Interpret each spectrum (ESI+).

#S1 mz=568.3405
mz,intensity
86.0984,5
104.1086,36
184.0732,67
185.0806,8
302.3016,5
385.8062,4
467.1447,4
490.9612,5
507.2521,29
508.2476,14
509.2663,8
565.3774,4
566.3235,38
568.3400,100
Ion formula C30H51NO7P+; adduct and structure open. This scan alone may not settle the call. tR 4.2 min.

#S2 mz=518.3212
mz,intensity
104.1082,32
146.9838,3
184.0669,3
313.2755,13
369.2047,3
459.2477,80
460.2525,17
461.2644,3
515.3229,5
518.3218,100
Ion formula C24H50NNaO7P+; adduct and structure open. This scan alone may not settle the call. tR 4.4 min.

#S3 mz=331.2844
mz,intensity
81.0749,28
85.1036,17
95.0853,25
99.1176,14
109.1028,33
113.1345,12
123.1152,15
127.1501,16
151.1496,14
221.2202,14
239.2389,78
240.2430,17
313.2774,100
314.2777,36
Ion formula C19H39O4+; adduct and structure open. tR 5.2 min.

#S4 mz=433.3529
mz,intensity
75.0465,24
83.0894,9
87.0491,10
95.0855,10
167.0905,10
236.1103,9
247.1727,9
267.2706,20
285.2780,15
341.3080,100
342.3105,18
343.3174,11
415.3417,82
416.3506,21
Ion C24H49O6+, likely [M+H]+ of C24H48O6; structure open. tR 5.3 min.

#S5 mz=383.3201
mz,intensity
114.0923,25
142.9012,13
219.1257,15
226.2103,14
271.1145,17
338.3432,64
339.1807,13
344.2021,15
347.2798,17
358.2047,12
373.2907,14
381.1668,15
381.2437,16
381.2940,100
Fragments with one fitting formula: 114.0923 C6H12NO+. tR 5.5 min.

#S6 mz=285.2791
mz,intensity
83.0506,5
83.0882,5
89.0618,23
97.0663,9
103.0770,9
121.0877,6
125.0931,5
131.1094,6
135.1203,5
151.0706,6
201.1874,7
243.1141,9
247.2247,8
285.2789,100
Ion formula probably C18H37O2+. tR 5.7 min.

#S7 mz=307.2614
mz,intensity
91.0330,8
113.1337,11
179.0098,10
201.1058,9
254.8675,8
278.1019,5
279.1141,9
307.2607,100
Ion formula probably C18H36NaO2+. Another ion of the same compound would help confirm this. tR 5.8 min.

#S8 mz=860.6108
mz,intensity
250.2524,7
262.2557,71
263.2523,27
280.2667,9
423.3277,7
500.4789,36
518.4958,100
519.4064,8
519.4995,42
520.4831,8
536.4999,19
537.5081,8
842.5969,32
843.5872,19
Lipid Hex2Cer 34:2;O2 (C46H85NO13, [M+H]+); chains and positions are not fixed. tR 5.8 min.

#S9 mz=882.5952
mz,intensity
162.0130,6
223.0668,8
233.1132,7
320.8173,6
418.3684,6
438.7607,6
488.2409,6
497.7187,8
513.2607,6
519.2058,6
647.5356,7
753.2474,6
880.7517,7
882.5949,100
Ion formula C46H85NNaO13+; adduct and structure open. Another ion of the same compound would help confirm this. tR 5.8 min.

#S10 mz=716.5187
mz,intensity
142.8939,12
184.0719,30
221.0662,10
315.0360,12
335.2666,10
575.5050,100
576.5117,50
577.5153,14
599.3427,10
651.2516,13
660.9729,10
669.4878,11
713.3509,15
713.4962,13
Ion formula C39H75NO8P+; adduct and structure open. Class: Glycerophospholipids. This scan alone may not settle the call. tR 5.8 min.
Annotated peaks: m/z 575.5050 C37H67O4+; m/z 576.5117 C37H68O4+•; m/z 669.4878 C38H70O7P+

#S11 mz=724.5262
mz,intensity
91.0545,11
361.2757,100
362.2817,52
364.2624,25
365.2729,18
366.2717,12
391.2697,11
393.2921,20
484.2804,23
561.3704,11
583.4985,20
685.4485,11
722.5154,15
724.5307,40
Ion formula probably C41H75NO7P+. tR 5.9 min.
Annotated peaks: m/z 91.0545 C7H7+; m/z 361.2757 C23H37O3+; m/z 362.2817 C23H38O3+•; m/z 364.2624 C18H39NO4P+; m/z 365.2729 C25H35NO+•; m/z 724.5307 C41H75NO7P+ (precursor)

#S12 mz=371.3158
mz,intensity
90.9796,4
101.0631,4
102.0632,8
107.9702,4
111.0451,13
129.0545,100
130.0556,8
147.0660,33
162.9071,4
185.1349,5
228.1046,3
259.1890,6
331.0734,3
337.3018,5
Ion C22H43O4+, likely [M+H]+ of C22H42O4; structure open. Another ion of the same compound would help confirm this. tR 5.9 min.
Annotated peaks: m/z 111.0451 C6H7O2+; m/z 129.0545 C6H9O3+; m/z 147.0660 C6H11O4+

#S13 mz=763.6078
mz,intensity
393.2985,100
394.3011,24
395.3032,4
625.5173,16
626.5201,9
Ion formula probably C44H84NaO8+. tR 5.9 min.
Annotated peaks: m/z 393.2985 C22H42NaO4+

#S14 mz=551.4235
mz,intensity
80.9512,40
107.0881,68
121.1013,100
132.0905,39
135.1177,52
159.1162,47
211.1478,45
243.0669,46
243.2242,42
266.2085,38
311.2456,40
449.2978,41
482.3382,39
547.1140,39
Ion formula probably C40H55O+. This scan alone may not settle the call. tR 6.0 min.

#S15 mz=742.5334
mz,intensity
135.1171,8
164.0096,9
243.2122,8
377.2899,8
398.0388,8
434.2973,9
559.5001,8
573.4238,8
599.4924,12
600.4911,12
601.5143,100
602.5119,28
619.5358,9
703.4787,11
Ranked ion formulas (unconfirmed): C39H78NNaO8P+ (score 0.19, explains 71%). Fragments with one fitting formula: 135.1171 C10H15+. tR 6.0 min.

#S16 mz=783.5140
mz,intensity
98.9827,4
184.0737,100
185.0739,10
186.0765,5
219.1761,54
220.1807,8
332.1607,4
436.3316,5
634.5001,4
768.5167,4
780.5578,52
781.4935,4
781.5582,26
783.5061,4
Tentatively the lipid PS 32:1;O2 (C38H72NO12P, [M+NH4]+). tR 6.1 min.
Annotated peaks: m/z 184.0737 C5H15NO4P+; m/z 219.1761 C15H23O+

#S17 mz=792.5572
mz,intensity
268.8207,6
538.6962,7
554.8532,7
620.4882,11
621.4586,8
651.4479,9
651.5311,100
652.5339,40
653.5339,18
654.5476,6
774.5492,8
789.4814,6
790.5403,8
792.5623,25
Ion C45H79NO8P+, likely [M+H]+ of C45H78NO8P; structure open. Class: Glycerophospholipids. This scan alone may not settle the call. tR 6.2 min.
Annotated peaks: m/z 774.5492 C45H77NO7P+; m/z 792.5623 C45H79NO8P+ (precursor)

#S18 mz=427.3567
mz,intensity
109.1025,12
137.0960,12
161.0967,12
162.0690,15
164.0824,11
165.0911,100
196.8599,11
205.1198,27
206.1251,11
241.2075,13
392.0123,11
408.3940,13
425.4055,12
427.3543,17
Ion C29H47O2+, likely [M+H]+ of C29H46O2; structure open. tR 6.3 min.
Chance of each structure for C29H46O2 [M+H]+: Cc1c(C)c2c(c(C)c1O)CCC(C)(CCCC(C)CC=CC(C)C=CCC(C)C)O2: 10%; CC(C)=CCCC(C)=CCCC(C)CCCC1(C)CCc2c(C)c(O)c(C)c(C)c2O1: 9%; something else: 81%
Annotated peaks: m/z 109.1025 C8H13+; m/z 137.0960 C9H13O+; m/z 161.0967 C11H13O+; m/z 162.0690 C10H10O2+•; m/z 165.0911 C10H13O2+; m/z 427.3543 C29H47O2+ (precursor)

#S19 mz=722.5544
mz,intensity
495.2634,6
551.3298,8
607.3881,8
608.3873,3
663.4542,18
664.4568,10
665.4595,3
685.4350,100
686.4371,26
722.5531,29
Ion formula C40H77NNaO8+; adduct and structure open. Another ion of the same compound would help confirm this. Some main peaks are unassigned, so the spectrum may be mixed. tR 6.4 min.

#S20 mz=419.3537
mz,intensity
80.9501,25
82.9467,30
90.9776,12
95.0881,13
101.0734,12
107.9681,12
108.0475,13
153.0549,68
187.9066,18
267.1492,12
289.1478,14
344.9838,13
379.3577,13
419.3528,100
Ion formula probably C27H47O3+. This scan alone may not settle the call. tR 6.4 min.

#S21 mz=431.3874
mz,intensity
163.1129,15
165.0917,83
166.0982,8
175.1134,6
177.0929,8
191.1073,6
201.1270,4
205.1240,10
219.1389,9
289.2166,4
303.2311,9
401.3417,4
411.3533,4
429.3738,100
Ion C29H51O2+, likely [M+H]+ of C29H50O2; structure open. tR 6.6 min.
Chance of each structure for C29H50O2 [M+H]+: alpha-Tocopherol, Cc1c(C)c2c(c(C)c1O)CCC(C)(CCCC(C)CCCC(C)CCCC(C)C)O2: 24%; 2-hexadecyl-2,5,7,8-tetramethyl-3,4-dihydrochromen-6-ol, CCCCCCCCCCCCCCCCC1(C)CCc2c(C)c(O)c(C)c(C)c2O1: 14%; Cc1c(C)c2c(c(C)c1O)CC(CCCC(C)CCCC(C)CCCC(C)C)C(C)O2: 12%; CCc1c(O)cc(C)c2c1CCC(C)(CCCC(C)CCCC(C)CCCC(C)C)O2: 7%; CC(=CCCC(C)CCCC(C)CCCC(C)C)CCc1c(C)c(O)c(C)c(C)c1O: 4%; something else: 39%
Annotated peaks: m/z 163.1129 C11H15O+; m/z 165.0917 C10H13O2+; m/z 175.1134 C12H15O+; m/z 177.0929 C11H13O2+; m/z 191.1073 C12H15O2+; m/z 205.1240 C13H17O2+; m/z 219.1389 C14H19O2+; m/z 401.3417 C27H45O2+

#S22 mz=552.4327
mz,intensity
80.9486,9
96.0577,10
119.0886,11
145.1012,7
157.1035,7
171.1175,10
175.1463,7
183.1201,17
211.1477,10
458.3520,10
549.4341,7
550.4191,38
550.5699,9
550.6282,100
Fragments with one fitting formula: 171.1175 C13H15+, 145.1012 C11H13+. tR 6.7 min.

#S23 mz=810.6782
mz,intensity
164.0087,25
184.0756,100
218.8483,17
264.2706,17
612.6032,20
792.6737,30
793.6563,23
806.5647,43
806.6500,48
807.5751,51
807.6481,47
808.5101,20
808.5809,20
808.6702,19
Losses from the precursor: NH3 to 793.6563, H2O to 792.6737. tR 6.7 min.

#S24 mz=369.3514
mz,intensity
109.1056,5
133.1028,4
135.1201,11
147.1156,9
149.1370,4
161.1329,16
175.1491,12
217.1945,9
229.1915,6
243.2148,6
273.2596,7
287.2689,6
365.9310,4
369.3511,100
Fragments with one fitting formula: 161.1329 C12H17+. tR 7.0 min.

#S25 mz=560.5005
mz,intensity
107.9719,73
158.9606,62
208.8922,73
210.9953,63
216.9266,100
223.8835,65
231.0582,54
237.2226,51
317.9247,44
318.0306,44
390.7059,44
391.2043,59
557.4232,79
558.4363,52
Ion formula C34H67NNaO3+; adduct and structure open. Another ion of the same compound would help confirm this. tR 7.2 min.

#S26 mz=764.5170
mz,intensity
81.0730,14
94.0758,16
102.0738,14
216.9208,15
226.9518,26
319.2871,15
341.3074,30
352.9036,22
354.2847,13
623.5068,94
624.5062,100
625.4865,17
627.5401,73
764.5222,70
No confident match or formula. tR 7.4 min.

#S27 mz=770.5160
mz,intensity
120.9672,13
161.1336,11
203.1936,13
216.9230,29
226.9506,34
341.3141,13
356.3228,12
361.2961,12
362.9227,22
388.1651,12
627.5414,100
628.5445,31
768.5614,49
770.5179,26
Fragments with one fitting formula: 161.1336 C12H17+. tR 7.5 min.

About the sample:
Organism: Homo sapiens
Mass spectrometer: maXis
Study design: Human blood plasma was collected over time after a dose of probe drugs (omeprazole, dextromethorphan, caffeine, midazolam) before and after antibiotic treatment to test how the gut microbiome affects drug metabolism. The data also serve to test ion identity networking.
Preparation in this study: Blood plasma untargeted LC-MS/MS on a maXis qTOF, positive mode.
Sample metadata: time: 360 min after dosing; clinical group: after antibiotics; material: blood plasma; treatment: probe drugs (omeprazole, dextromethorphan, caffeine, midazolam)
Project: INN - Drug Metabolism Blood
Keywords: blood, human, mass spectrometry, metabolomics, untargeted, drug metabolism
